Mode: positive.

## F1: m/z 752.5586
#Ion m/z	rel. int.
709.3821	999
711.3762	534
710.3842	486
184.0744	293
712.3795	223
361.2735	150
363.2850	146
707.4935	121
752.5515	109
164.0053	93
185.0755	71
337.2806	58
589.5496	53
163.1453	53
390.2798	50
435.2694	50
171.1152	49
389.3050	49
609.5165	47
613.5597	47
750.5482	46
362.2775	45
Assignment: Best ion formula, uncertain: C43H79NO7P+. Much of the strong signal is not assigned to this ion. It comes off at 11.6 min.

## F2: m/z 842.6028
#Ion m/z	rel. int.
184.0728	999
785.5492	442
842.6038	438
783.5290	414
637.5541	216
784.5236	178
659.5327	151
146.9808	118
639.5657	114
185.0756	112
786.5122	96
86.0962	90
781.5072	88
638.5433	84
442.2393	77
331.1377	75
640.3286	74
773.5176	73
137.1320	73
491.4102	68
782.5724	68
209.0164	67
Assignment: A weak lead: PC 42:7, C50H86NO8P, [M+H-H2O]+. It comes off at 11.6 min.
Peak assignments: 86.0962: C5H12N+ | 137.1320: C10H17+ | 637.5541: C43H73O3+ | 783.5290: C47H76O7P+ | 784.5236: C46H75NO7P+ | 842.6038: precursor

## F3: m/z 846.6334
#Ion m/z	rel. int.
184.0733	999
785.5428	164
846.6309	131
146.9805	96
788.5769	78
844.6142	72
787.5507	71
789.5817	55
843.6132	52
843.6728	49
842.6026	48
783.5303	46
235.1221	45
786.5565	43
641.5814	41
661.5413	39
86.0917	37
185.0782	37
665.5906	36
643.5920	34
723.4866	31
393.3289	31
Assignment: A weak lead: PC O-42:7, C50H88NO7P, [M+H]+. A better scan would help confirm this. It comes off at 10.8 min.

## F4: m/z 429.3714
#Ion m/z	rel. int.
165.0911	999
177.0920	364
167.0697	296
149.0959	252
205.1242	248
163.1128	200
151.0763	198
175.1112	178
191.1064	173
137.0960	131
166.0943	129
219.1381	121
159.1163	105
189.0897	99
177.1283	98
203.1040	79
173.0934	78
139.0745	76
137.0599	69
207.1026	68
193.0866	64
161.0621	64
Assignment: Best ion formula, uncertain: C29H49O2+. It comes off at 11.1 min.
Peak assignments: 137.0599: C8H9O2+ | 137.0960: C9H13O+ | 139.0745: C8H11O2+ | 149.0959: C10H13O+ | 159.1163: C12H15+ | 165.0911: C10H13O2+ | 175.1112: C12H15O+ | 189.0897: C12H13O2+ | 191.1064: C12H15O2+ | 219.1381: C14H19O2+
Structure candidates, most likely first: 0.30 Cc1c(C)c2c(c(C)c1O)C=CC(C)(CCCC(C)CCCC(C)CCCC(C)C)O2 as [M+H]+ | 0.07 Tocopherylquinone, CC1=C(C)C(=O)C(CCC(C)(O)CCCC(C)CCCC(C)CCCC(C)C)=C(C)C1=O as [M+H-H2O]+ | 0.63 something else

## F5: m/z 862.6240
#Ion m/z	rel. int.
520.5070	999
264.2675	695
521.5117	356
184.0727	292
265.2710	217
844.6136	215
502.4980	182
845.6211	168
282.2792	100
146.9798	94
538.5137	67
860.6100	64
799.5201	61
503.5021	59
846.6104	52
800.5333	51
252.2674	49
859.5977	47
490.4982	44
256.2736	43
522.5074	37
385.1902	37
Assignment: A weak lead: Hex2Cer 34:1;O2, C46H87NO13, [M+H]+. It comes off at 10.8 min.
Peak assignments: 252.2674: C17H34N+ | 264.2675: C18H34N+ | 282.2792: C18H36NO+ | 490.4982: C33H64NO+ | 502.4980: C34H64NO+ | 520.5070: C34H66NO2+ | 844.6136: C46H86NO12+ | 845.6211: C46H87NO12+•

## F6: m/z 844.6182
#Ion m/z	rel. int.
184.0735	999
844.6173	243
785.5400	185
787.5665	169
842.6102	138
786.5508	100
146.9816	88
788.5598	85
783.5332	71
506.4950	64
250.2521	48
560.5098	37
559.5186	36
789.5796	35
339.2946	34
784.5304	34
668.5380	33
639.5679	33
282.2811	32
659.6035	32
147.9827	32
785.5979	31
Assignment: Best ion formula, uncertain: C48H88NNaO7P+. It comes off at 10.5 min.
Peak assignments: 146.9816: C2H5NaO4P+ | 250.2521: C17H32N+ | 786.5508: C45H80NaO7P+•

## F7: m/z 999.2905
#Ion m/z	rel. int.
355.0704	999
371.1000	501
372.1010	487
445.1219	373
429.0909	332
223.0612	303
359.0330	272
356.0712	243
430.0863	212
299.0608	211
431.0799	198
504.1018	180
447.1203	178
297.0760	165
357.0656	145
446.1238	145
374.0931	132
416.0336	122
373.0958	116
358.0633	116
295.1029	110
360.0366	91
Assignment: Reads as siloxane background ion. It comes off at 11.2 min.

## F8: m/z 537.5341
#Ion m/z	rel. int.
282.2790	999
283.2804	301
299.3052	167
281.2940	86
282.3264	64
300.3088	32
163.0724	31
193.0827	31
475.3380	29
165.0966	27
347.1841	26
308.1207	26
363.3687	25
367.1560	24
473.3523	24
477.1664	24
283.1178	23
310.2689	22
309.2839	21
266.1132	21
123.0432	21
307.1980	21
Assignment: Ion C34H69N2O2+, likely [M+H]+ of C34H68N2O2; structure open. A better scan would help confirm this. It comes off at 10.5 min.
Peak assignments: 281.2940: C18H37N2+ | 282.2790: C18H36NO+ | 299.3052: C18H39N2O+
Structure candidates for C34H68N2O2 [M+H]+, most likely first: 0.45 N-[2-(hexadecanoylamino)ethyl]hexadecanamide, CCCCCCCCCCCCCCCC(=O)NCCNC(=O)CCCCCCCCCCCCCCC | 0.55 something else

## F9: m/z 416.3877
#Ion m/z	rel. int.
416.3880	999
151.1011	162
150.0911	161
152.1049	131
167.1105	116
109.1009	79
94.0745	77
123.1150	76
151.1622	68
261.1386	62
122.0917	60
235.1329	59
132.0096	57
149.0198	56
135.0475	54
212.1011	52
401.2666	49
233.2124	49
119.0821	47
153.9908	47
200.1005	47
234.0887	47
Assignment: Best ion formula, uncertain: C28H50NO+. A better scan would help confirm this. It comes off at 10.6 min.

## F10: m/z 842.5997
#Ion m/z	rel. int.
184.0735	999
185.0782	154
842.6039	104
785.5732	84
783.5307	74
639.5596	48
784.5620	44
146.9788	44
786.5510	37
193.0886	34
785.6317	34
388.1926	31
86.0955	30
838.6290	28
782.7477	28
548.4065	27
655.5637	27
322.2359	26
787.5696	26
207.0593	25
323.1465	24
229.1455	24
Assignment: Best ion formula, uncertain: C48H86NNaO7P+. This ion alone may not settle the call. It comes off at 11.3 min.
Peak assignments: 783.5307: C45H77NaO7P+ | 842.6039: precursor

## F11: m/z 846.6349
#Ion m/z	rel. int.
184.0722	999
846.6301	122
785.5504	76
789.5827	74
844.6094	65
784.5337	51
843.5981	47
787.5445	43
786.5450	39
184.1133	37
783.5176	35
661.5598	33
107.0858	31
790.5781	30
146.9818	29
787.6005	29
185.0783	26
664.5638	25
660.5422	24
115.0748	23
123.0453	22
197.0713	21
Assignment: A weak lead: PC O-42:7, C50H88NO7P, [M+H]+. A better scan would help confirm this. It comes off at 10.9 min.

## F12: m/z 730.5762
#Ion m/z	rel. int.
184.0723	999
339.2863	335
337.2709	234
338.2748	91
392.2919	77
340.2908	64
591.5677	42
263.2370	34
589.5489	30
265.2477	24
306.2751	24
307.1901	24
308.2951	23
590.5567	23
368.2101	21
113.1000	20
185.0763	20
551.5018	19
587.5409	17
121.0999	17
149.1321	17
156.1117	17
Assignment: Composition C41H81NO7P+; not identified further. A better scan would help confirm this. It comes off at 11.3 min.
Peak assignments: 392.2919: C20H43NO4P+ | 591.5677: C39H75O3+

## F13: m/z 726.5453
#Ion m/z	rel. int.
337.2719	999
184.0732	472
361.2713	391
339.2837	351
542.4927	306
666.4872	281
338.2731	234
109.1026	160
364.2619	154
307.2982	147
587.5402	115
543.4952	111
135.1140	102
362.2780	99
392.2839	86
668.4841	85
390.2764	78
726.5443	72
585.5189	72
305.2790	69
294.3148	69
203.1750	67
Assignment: Best ion formula, uncertain: C41H77NO7P+. Class: Glycerophospholipids. It comes off at 10.9 min.
Peak assignments: 294.3148: C20H40N+ | 307.2982: C21H39O+ | 337.2719: C21H37O3+ | 364.2619: C25H34NO+ | 390.2764: C20H41NO4P+ | 542.4927: C36H64NO2+ | 587.5402: C39H71O3+ | 726.5443: precursor

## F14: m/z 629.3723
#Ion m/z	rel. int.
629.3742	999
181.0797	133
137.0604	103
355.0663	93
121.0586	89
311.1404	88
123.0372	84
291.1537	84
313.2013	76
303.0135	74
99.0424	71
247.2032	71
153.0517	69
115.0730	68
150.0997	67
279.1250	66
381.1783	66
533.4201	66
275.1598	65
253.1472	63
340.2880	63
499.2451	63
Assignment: Best ion formula, uncertain: C38H55NaO4P+. This ion alone may not settle the call. It comes off at 11.6 min.

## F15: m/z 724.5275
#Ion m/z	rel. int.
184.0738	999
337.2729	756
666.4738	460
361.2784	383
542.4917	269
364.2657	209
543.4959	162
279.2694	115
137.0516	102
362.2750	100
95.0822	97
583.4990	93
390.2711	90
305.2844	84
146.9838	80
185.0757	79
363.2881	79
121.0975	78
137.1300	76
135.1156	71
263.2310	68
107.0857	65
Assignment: Best ion formula, uncertain: C41H75NO7P+. Class: Glycerophospholipids. A better scan would help confirm this. It comes off at 11.0 min.
Peak assignments: 107.0857: C8H11+ | 135.1156: C10H15+ | 146.9838: C4H4O4P+ | 305.2844: C21H37O+ | 337.2729: C21H37O3+ | 363.2881: C23H39O3+ | 542.4917: C36H64NO2+

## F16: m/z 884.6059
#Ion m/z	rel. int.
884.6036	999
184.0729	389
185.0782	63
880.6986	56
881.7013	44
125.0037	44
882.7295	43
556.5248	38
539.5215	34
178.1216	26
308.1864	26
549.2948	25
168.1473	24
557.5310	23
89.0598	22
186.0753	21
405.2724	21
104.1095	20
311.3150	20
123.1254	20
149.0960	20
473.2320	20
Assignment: By mass alone: 149.0960 C10H13O+, 89.0598 C4H9O2+. Formula: undetermined. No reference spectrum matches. It comes off at 10.8 min.

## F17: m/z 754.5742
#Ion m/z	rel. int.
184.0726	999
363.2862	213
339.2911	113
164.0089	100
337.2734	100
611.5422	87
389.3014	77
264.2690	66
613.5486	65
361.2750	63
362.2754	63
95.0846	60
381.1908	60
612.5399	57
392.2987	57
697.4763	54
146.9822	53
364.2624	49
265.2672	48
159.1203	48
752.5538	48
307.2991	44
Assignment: Best ion formula, uncertain: C43H81NO7P+. It comes off at 10.9 min.
Peak assignments: 95.0846: C7H11+ | 264.2690: C18H34N+ | 307.2991: C21H39O+ | 337.2734: C21H37O3+ | 339.2911: C24H37N+• | 364.2624: C25H34NO+

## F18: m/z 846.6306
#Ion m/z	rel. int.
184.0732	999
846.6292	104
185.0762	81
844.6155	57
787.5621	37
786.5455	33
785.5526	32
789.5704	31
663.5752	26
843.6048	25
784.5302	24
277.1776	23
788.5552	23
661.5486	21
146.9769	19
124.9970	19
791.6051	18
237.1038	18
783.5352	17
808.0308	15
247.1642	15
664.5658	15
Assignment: Best ion formula, uncertain: C48H90NNaO7P+. This ion alone may not settle the call. It comes off at 10.9 min.

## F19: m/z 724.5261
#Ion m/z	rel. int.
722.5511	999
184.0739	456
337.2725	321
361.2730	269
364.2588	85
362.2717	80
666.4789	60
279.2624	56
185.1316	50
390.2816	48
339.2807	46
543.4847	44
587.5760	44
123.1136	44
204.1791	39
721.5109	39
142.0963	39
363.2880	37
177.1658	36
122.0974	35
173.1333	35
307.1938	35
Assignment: Ion C41H75NO7P+, likely [M+NH4]+ of C41H71O7P; structure open. It comes off at 11.2 min.

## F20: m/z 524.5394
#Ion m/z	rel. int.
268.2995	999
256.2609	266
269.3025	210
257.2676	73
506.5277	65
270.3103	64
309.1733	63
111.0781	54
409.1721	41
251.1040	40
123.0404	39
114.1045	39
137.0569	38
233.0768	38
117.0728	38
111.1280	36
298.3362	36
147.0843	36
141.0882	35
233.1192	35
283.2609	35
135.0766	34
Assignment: Ion C34H70NO2+, likely [M+H]+ of C34H69NO2; structure open. It comes off at 11.7 min.
Peak assignments: 268.2995: C18H38N+ | 506.5277: C34H68NO+

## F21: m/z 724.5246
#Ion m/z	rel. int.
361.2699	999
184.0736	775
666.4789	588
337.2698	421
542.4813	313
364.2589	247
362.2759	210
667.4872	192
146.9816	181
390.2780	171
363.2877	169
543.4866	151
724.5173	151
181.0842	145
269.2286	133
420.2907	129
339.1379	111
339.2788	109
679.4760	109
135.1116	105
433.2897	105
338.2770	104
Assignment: Best ion formula, uncertain: C41H75NO7P+. A better scan would help confirm this. It comes off at 11.5 min.

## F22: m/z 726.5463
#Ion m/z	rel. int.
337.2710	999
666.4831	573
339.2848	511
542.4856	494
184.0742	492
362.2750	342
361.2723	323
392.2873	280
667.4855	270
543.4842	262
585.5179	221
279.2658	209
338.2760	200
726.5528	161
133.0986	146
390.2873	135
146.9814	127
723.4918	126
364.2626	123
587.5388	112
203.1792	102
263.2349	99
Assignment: Formula: undetermined. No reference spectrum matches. It comes off at 10.9 min.

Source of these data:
Sample origin: Homo sapiens
Acquired on: maXis
Study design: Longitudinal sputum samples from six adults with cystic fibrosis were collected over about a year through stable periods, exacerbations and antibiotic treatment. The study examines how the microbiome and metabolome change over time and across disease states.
This injection: clinical group: cystic fibrosis; extract: ethyl acetate and methanol; method: Bruker maXis Impact II, C18 reversed-phase LC-MS/MS; material: sputum
Project: Longitudinal CF Sputum Samples
